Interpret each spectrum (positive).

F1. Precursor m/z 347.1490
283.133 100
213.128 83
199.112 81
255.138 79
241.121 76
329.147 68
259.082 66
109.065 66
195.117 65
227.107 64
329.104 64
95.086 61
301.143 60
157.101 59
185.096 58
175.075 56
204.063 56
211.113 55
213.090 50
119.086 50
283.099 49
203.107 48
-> Ion C19H23O6+, likely [M+H]+ of C19H22O6; structure open. Confidence 0.84. It comes off at 3.7 min.
Annotated peaks: 95.086 C7H11+; 109.065 C7H9O+; 119.086 C9H11+; 157.101 C12H13+; 175.075 C11H11O2+; 185.096 C13H13O+; 195.117 C15H15+; 199.112 C14H15O+; 203.107 C13H15O2+; 211.113 C15H15O+; 213.090 C14H13O2+; 213.128 C15H17O+; 227.107 C15H15O2+; 255.138 C17H19O2+; 283.133 C18H19O3+; 301.143 C18H21O4+

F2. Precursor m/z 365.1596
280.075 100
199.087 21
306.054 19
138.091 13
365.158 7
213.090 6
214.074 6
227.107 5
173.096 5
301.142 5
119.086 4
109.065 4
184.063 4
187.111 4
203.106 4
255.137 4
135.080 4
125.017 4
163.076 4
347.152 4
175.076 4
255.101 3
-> Best ion formula, uncertain: C19H25O7+. This ion alone may not settle the call. It comes off at 3.7 min.

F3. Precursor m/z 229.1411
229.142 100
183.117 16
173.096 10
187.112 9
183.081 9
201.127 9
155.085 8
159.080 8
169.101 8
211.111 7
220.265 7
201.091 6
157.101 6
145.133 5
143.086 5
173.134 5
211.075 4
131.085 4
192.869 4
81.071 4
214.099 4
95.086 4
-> No confident formula. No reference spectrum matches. It comes off at 3.8 min.

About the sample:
Source given for the study: environmental samples
Instrument: Q Exactive HF
Preparation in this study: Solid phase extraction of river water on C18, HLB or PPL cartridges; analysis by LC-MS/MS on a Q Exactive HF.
Sample: extract: C18 solid phase extraction; material: river water dissolved organic matter
Study: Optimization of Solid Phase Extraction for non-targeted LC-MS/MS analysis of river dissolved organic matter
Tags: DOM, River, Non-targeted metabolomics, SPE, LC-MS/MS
